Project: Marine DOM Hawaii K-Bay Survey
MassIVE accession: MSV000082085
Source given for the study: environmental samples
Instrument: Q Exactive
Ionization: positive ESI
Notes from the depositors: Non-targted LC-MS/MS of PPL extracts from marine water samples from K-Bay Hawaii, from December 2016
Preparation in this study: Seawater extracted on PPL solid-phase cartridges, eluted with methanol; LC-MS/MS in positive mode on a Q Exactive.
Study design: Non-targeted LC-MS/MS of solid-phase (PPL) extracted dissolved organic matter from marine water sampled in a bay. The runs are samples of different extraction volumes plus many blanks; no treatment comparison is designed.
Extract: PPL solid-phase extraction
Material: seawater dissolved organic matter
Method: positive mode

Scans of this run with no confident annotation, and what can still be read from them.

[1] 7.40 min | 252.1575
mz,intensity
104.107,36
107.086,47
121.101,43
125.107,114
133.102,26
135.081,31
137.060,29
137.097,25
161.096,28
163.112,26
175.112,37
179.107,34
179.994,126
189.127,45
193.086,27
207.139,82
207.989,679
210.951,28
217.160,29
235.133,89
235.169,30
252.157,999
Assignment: Fragments with one fitting formula: 121.101 C9H13+, 104.107 C5H14NO+.

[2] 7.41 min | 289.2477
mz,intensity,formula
81.070,28,
90.977,133,
95.086,27,
107.086,22,
121.101,22,
124.087,29,
163.149,49,C12H19+
166.097,29,
180.175,109,C12H22N+
181.159,24,
198.185,26,
208.170,23,
220.934,39,
226.180,999,C13H24NO2+ (loss of C2H9NO)
227.184,198,
244.191,57,C13H26NO3+ (loss of C2H7N)
Assignment: Tentative composition C15H33N2O3+.

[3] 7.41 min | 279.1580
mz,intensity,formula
80.948,195,
95.086,73,C7H11+
105.070,80,C8H9+
107.086,104,C8H11+
121.101,71,C9H13+
126.022,281,
133.101,84,C10H13+
149.024,273,C8H5O3+
149.096,64,C10H13O+
159.081,60,C11H11O+
173.097,71,C12H13O+
191.106,59,C12H15O2+ (loss of C4H8O2)
206.027,110,
215.144,95,C15H19O+ (loss of CH2O2 + H2O)
219.140,70,
220.043,83,
224.037,61,
233.153,95,C15H21O2+ (loss of CH2O2)
237.149,76,C14H21O3+ (loss of C2H2O)
248.036,145,
261.148,166,C16H21O3+ (loss of H2O)
279.157,999,C16H23O4+ precursor
Assignment: Tentative composition C16H23O4+.

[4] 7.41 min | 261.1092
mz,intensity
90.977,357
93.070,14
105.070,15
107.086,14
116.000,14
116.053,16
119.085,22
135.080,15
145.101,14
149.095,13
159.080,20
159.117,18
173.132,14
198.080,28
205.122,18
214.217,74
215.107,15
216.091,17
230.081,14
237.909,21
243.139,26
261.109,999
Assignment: Tentative composition C13H18NaO4+. Another ion of the same compound would help confirm this.

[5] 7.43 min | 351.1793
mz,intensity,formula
90.977,351,
95.085,164,C7H11+
107.085,189,C8H11+
109.101,200,C8H13+
123.080,153,C8H11O+
131.086,155,C10H11+
145.101,167,C11H13+
157.101,199,C12H13+
259.169,153,C17H23O2+ (loss of C2H4O4)
286.932,188,
287.163,354,C18H23O3+ (loss of CH2O2 + H2O)
289.144,160,C17H21O4+ (loss of C2H6O2)
289.179,167,C18H25O3+ (loss of CH2O3)
305.175,199,C18H25O4+ (loss of CH2O2)
307.154,161,C17H23O5+ (loss of C2H4O)
315.158,181,C19H23O4+ (loss of 2 H2O)
333.168,340,C19H25O5+ (loss of H2O)
333.205,169,
334.238,149,
335.149,157,C18H23O6+ (loss of CH4)
335.187,297,
351.179,999,C19H27O6+ precursor
Assignment: Ion C19H27O6+, likely [M+H]+ of C19H26O6; structure open.

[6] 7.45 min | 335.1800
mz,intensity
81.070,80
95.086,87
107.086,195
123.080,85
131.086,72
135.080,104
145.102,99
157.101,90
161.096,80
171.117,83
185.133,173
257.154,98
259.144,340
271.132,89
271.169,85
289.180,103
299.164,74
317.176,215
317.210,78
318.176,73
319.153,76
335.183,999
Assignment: Fragments with one fitting formula: 171.117 C13H15+, 157.101 C12H13+, 145.102 C11H13+, 131.086 C10H11+, 107.086 C8H11+, 95.086 C7H11+, 81.070 C6H9+.

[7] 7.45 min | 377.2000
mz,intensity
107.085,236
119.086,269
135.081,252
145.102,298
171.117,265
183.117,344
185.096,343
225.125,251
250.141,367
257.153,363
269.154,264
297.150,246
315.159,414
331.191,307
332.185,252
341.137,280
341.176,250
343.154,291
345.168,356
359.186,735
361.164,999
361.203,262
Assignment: Fragments with one fitting formula: 171.117 C13H15+, 145.102 C11H13+, 119.086 C9H11+, 107.085 C8H11+.

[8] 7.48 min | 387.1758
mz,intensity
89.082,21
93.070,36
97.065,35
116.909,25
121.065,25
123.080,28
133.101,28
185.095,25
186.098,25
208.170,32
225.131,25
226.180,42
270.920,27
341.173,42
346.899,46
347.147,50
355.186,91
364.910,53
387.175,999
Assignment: The ion is C20H28NaO6+. A better scan would help confirm this.

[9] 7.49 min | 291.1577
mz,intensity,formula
79.055,31,
81.070,294,C6H9+
95.086,22,
107.086,147,C8H11+
109.065,180,C7H9O+
119.086,24,
135.081,39,
145.101,26,
152.108,24,
153.092,45,C9H13O2+
173.131,27,
184.134,86,
185.132,24,
187.111,25,
213.127,31,
219.175,23,
222.963,24,
231.138,24,
251.125,999,C12H20NaO4+ (loss of C3H4)
273.148,38,
273.185,41,
291.157,249,C15H24NaO4+ precursor
Assignment: Tentative composition C15H24NaO4+.

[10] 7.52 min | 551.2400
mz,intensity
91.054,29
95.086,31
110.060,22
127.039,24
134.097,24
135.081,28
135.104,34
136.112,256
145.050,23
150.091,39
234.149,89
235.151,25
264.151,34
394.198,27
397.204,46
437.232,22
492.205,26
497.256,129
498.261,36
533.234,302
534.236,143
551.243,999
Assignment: Fragments with one fitting formula: 136.112 C9H14N+, 134.097 C9H12N+, 95.086 C7H11+, 91.054 C7H7+.

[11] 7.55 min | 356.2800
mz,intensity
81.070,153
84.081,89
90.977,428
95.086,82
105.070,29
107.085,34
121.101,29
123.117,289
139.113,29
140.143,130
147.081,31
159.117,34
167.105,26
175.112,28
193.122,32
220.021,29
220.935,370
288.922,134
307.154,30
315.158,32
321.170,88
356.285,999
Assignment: Fragments with one fitting formula: 140.143 C9H18N+, 123.117 C9H15+, 121.101 C9H13+, 107.085 C8H11+, 105.070 C8H9+, 95.086 C7H11+, 84.081 C5H10N+, 81.070 C6H9+. Often a marker: 84.081 (lysine or pipecolate immonium); isomers are possible.

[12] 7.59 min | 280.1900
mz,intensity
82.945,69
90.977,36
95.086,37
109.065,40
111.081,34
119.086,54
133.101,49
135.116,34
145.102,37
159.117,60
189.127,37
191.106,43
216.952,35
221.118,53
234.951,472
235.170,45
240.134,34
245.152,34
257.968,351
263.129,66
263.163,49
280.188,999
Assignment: Mass differences fit NH3 to 263.163, C3H9N to 221.118. Fragments with one fitting formula: 159.117 C12H15+, 145.102 C11H13+, 133.101 C10H13+, 119.086 C9H11+, 95.086 C7H11+.

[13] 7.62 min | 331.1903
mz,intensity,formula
95.085,78,C7H11+
107.086,152,C8H11+
119.086,101,C9H11+
133.101,100,C10H13+
149.133,70,C11H17+
155.086,75,C12H11+
156.093,71,C12H12+•
159.117,73,C12H15+
161.107,83,
175.111,83,C12H15O+
180.029,69,
183.118,71,C14H15+
206.155,70,
207.120,72,
211.113,76,C15H15O+
285.152,76,
285.184,97,C19H25O2+ (loss of CH2O2)
291.155,75,
313.145,148,
313.180,426,C20H25O3+ (loss of H2O)
314.179,96,
331.189,999,C20H27O4+ precursor
Assignment: Ion C20H27O4+, likely [M+H]+ of C20H26O4; structure open.

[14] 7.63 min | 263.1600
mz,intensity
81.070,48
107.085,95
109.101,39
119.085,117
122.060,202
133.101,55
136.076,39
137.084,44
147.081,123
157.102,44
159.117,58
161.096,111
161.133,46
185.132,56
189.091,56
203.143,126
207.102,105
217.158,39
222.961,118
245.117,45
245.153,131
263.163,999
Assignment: Fragments with one fitting formula: 157.102 C12H13+, 109.101 C8H13+, 107.085 C8H11+, 81.070 C6H9+.

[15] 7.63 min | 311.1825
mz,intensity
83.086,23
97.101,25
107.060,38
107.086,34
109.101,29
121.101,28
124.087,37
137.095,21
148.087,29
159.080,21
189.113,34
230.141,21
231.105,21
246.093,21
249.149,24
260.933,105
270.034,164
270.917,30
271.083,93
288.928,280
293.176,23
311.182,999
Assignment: Fragments with one fitting formula: 121.101 C9H13+, 109.101 C8H13+, 107.086 C8H11+, 107.060 C6H7N2+, 97.101 C7H13+, 83.086 C6H11+.

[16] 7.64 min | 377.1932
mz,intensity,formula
81.070,61,C6H9+
83.049,49,C5H7O+
105.070,48,C8H9+
107.086,91,C8H11+
119.086,51,C9H11+
133.102,49,C10H13+
171.117,84,C13H15+
175.112,50,C12H15O+
215.106,53,C14H15O2+
257.153,49,C17H21O2+
271.168,61,C18H23O2+
299.165,49,C19H23O3+ (loss of C2H6O3)
308.915,59,
313.180,77,C20H25O3+ (loss of CH2O2 + H2O)
315.157,66,C19H23O4+ (loss of C2H6O2)
343.155,87,C20H23O5+ (loss of CH6O)
343.192,56,
345.169,62,C20H25O5+ (loss of CH4O)
359.186,73,C21H27O5+ (loss of H2O)
360.186,64,
361.164,86,C20H25O6+ (loss of CH4)
377.194,999,C21H29O6+ precursor
Assignment: Tentative composition C21H29O6+. A better scan would help confirm this.

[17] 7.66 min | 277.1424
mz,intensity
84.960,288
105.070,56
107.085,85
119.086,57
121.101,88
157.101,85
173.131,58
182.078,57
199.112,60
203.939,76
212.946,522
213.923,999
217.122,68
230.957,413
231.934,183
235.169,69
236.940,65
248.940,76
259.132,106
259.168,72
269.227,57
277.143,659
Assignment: The ion is C16H21O4+. A better scan would help confirm this. Some main peaks are unassigned, so the spectrum may be mixed.

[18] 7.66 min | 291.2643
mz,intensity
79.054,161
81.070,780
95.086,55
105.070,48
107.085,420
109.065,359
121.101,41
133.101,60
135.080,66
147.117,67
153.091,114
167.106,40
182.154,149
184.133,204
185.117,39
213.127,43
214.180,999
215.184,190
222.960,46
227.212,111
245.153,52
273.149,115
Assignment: Fragments with one fitting formula: 81.070 C6H9+, 79.054 C6H7+.

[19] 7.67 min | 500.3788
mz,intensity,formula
99.081,37,
101.096,28,
115.076,99,C6H11O2+
117.091,999,C6H13O2+
118.094,64,
175.133,377,C9H19O3+
176.137,55,
233.175,109,C12H25O4+
234.179,33,
251.185,29,
447.347,83,
483.356,56,C24H51O9+ (loss of NH3)
Assignment: [M+NH4]+ of C24H50O9, probably PPG (8), CC(O)COC(C)COC(C)COC(C)COC(C)COC(C)COC(C)COC(C)CO. Class: Organooxygen compounds.
Structure candidates for C24H50O9 [M+NH4]+, most likely first: PPG (8), CC(O)COC(C)COC(C)COC(C)COC(C)COC(C)COC(C)COC(C)CO 0.76 | OCCCOCCCOCCCOCCCOCCCOCCCOCCCOCCCO 0.05 | CC(O)COC(C)COC(C)COC(C)COCC(C)OCC(C)OCC(C)OCC(C)O 0.04 | other 0.15

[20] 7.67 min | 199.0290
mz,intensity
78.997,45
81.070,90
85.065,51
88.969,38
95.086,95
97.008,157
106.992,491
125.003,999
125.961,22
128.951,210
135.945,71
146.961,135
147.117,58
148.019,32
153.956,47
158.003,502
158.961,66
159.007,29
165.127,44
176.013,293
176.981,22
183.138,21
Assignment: Likely inorganic or metal-containing ion. A better scan would help confirm this.

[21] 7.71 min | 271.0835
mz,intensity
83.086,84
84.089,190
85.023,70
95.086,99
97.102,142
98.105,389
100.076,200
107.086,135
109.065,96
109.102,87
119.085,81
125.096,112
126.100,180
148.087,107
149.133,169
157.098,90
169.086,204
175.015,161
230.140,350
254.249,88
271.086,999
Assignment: The ion is C16H12N2NaO+. Another ion of the same compound would help confirm this.

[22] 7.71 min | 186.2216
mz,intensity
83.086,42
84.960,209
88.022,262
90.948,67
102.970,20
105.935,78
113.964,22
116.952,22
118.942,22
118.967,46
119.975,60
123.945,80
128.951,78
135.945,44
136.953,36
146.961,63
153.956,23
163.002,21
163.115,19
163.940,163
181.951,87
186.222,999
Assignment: Tentative composition C12H28N+. The call may need more than this one scan.
